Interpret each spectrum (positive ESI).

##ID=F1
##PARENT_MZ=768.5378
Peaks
376.259: 100 C21H34N3O3+
393.286: 36 C21H37N4O3+
398.241: 54
582.858: 4
//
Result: Tentatively CC(C)(C)C(=O)Nc1cc(NC(=O)C(C)(C)C)cc(NC(=O)C(C)(C)C)c1 (C21H33N3O3, [2M+NH4]+). This ion alone may not settle the call. Confidence 0.64. tR 629 s.

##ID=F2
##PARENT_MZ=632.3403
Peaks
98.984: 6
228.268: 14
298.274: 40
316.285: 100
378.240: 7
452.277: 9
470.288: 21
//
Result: Neutral losses: C6H10O5 to 470.288. Candidate ion formulas, none certain: C27H55NO13P+ (100% of fragment height); C32H51NNaO10+ (100% of fragment height). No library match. tR 641 s.

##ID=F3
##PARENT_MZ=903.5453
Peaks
216.063: 4
280.264: 5 C18H34NO+
311.258: 76 C19H35O3+
434.267: 4
452.276: 100 C21H43NO7P+
453.280: 22
903.543: 11 C42H85N2O14P2+ (precursor)
//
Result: Ion formula probably C42H85N2O14P2+. Confidence 0.82. tR 710 s.

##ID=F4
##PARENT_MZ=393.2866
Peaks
209.129: 8 C11H17N2O2+
292.202: 13 C16H26N3O2+
302.187: 17 C19H26O3+•
376.259: 100 C21H34N3O3+ (loss of NH3)
//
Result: Tentatively CC(C)(C)C(=O)Nc1cc(NC(=O)C(C)(C)C)cc(NC(=O)C(C)(C)C)c1 (C21H33N3O3, [M+NH4]+). Likely class: Benzene and substituted derivatives. Confidence 0.65. tR 630 s.
Candidates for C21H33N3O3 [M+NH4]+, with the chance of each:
65% CC(C)(C)C(=O)Nc1cc(NC(=O)C(C)(C)C)cc(NC(=O)C(C)(C)C)c1
5% N-[3,5-bis(2-methylbutanoylamino)phenyl]-2-methylbutanamide, CCC(C)C(=O)Nc1cc(NC(=O)C(C)CC)cc(NC(=O)C(C)CC)c1
30% none of these

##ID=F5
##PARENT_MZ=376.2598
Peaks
125.072: 5 C6H9N2O+
209.129: 26 C11H17N2O2+
292.202: 23 C16H26N3O2+ (loss of C5H8O)
302.186: 18 C17H24N3O2+ (loss of C4H10O)
376.259: 100 C21H34N3O3+ (precursor)
//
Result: Tentatively CC(C)(C)C(=O)Nc1cc(NC(=O)C(C)(C)C)cc(NC(=O)C(C)(C)C)c1 (C21H33N3O3, [M+H]+). Likely class: Benzene and substituted derivatives. Confidence 0.50. tR 643 s.
Candidates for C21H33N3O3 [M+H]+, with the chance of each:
50% CC(C)(C)C(=O)Nc1cc(NC(=O)C(C)(C)C)cc(NC(=O)C(C)(C)C)c1
50% none of these

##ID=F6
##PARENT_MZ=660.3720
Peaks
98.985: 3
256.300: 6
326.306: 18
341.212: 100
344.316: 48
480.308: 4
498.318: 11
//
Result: Neutral losses: C6H10O5 to 498.318. Candidate ion formulas, none certain: C34H55NNaO10+ (100% of fragment height). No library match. tR 705 s.

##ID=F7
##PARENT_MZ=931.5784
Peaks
216.063: 4 C5H15NO6P+
294.279: 5 C19H36NO+
325.274: 78 C20H37O3+
326.278: 15
448.282: 4
466.293: 100
467.296: 24
931.576: 12 C44H89N2O14P2+ (precursor)
//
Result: Ion formula probably C44H89N2O14P2+. Confidence 0.81. tR 746 s.

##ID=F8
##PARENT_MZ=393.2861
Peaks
209.128: 8 C11H17N2O2+
292.202: 13 C16H26N3O2+
302.187: 15 C19H26O3+•
376.260: 100 C21H34N3O3+ (loss of NH3)
//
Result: Tentatively CC(C)(C)C(=O)Nc1cc(NC(=O)C(C)(C)C)cc(NC(=O)C(C)(C)C)c1 (C21H33N3O3, [M+NH4]+). Confidence 0.65. tR 616 s.
Candidates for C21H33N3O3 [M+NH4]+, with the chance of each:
65% CC(C)(C)C(=O)Nc1cc(NC(=O)C(C)(C)C)cc(NC(=O)C(C)(C)C)c1
5% N-[3,5-bis(2-methylbutanoylamino)phenyl]-2-methylbutanamide, CCC(C)C(=O)Nc1cc(NC(=O)C(C)CC)cc(NC(=O)C(C)CC)c1
30% none of these

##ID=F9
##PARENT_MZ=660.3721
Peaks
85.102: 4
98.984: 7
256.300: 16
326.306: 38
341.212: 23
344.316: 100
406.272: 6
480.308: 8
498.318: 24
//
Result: Neutral losses: C6H10O5 to 498.318. Candidate ion formulas, none certain: C34H55NNaO10+ (100% of fragment height). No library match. tR 697 s.

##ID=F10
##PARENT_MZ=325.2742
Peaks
83.085: 10 C6H11+
95.086: 8 C7H11+
121.101: 5 C9H13+
325.274: 100 C20H37O3+ (precursor)
//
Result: Ion formula probably C20H37O3+. Confidence 0.90. tR 717 s.
Candidates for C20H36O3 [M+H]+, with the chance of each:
13% CC(=O)OC1CCCC2(C)C(C(C)CCCC(C)(C)O)CCC12
5% CC(=O)OC1CCCC2(C)C(C(C)CCC(O)C(C)C)CCC12
82% none of these

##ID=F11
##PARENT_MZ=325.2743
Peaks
69.070: 5 C5H9+
83.085: 10 C6H11+
95.085: 12 C7H11+
109.065: 5 C7H9O+
121.101: 4 C9H13+
165.127: 5 C11H17O+
307.227: 21
325.273: 100 C20H37O3+ (precursor)
//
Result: Ion formula probably C20H37O3+. Confidence 0.59. tR 749 s.

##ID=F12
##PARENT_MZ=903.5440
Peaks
216.063: 4
280.263: 5 C18H34NO+
311.258: 85 C19H35O3+
434.266: 4 C21H41NO6P+
452.277: 100 C21H43NO7P+
903.544: 11 C42H85N2O14P2+ (precursor)
//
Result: Ion formula probably C42H85N2O14P2+. Confidence 0.82. tR 709 s.

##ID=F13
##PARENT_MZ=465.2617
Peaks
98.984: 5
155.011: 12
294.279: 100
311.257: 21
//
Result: Ion formula probably C22H42O8P+. This ion alone may not settle the call. Some main peaks are unassigned, so the spectrum may be mixed. tR 695 s.

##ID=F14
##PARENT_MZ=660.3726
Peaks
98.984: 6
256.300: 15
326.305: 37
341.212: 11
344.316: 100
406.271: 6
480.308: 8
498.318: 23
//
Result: Neutral losses: C6H10O5 to 498.318. Candidate ion formulas, none certain: C34H55NNaO10+ (100% of fragment height). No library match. tR 696 s.

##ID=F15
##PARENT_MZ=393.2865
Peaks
209.128: 10 C11H17N2O2+
292.202: 11 C16H26N3O2+
302.186: 16 C19H26O3+•
376.259: 100 C21H34N3O3+ (loss of NH3)
//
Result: Tentatively CC(C)(C)C(=O)Nc1cc(NC(=O)C(C)(C)C)cc(NC(=O)C(C)(C)C)c1 (C21H33N3O3, [M+NH4]+). Likely class: Benzene and substituted derivatives. Confidence 0.65. tR 614 s.
Candidates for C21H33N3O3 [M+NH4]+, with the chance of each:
65% CC(C)(C)C(=O)Nc1cc(NC(=O)C(C)(C)C)cc(NC(=O)C(C)(C)C)c1
5% N-[3,5-bis(2-methylbutanoylamino)phenyl]-2-methylbutanamide, CCC(C)C(=O)Nc1cc(NC(=O)C(C)CC)cc(NC(=O)C(C)CC)c1
30% none of these

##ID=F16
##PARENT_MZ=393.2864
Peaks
209.128: 7 C11H17N2O2+
292.202: 14 C16H26N3O2+
302.187: 16 C19H26O3+•
376.259: 100 C21H34N3O3+ (loss of NH3)
//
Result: Tentatively CC(C)(C)C(=O)Nc1cc(NC(=O)C(C)(C)C)cc(NC(=O)C(C)(C)C)c1 (C21H33N3O3, [M+NH4]+). Likely class: Benzene and substituted derivatives. Confidence 0.65. tR 615 s.
Candidates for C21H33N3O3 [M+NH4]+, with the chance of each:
65% CC(C)(C)C(=O)Nc1cc(NC(=O)C(C)(C)C)cc(NC(=O)C(C)(C)C)c1
5% N-[3,5-bis(2-methylbutanoylamino)phenyl]-2-methylbutanamide, CCC(C)C(=O)Nc1cc(NC(=O)C(C)CC)cc(NC(=O)C(C)CC)c1
30% none of these

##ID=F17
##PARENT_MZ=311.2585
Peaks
69.069: 8 C5H9+
83.085: 12 C6H11+
95.085: 13 C7H11+
107.085: 6 C8H11+
121.101: 8 C9H13+
311.258: 100 C19H35O3+ (precursor)
//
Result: Likely formula C19H34O3 ([M+H]+, ion C19H35O3+). Confidence 0.77. tR 683 s.

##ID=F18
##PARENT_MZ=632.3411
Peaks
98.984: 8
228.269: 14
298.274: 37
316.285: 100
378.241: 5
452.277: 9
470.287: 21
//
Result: Neutral losses: C6H10O5 to 470.287. Candidate ion formulas, none certain: C32H51NNaO10+ (100% of fragment height). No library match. tR 637 s.

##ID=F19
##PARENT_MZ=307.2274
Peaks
81.070: 4 C6H9+
95.049: 8 C6H7O+
105.070: 3 C8H9+
109.065: 33 C7H9O+
110.069: 2
121.065: 3 C8H9O+
165.128: 59 C11H17O+
251.165: 5 C15H23O3+ (loss of C4H8)
307.226: 100 C19H31O3+ (precursor)
//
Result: Likely formula C19H30O3 ([M+H]+, ion C19H31O3+). Confidence 0.75. tR 741 s.
Candidates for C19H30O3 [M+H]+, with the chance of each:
20% 9-(3-methyl-5-pentylfuran-2-yl)non-8-enoic acid, CCCCCc1cc(C)c(C=CCCCCCCC(=O)O)o1
80% none of these

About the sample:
Sample origin: Pseudoalteromonas
Mass spectrometer: impact II
This injection: strain: CnMc7-37; extract: Lyophilized; medium: agar
Study: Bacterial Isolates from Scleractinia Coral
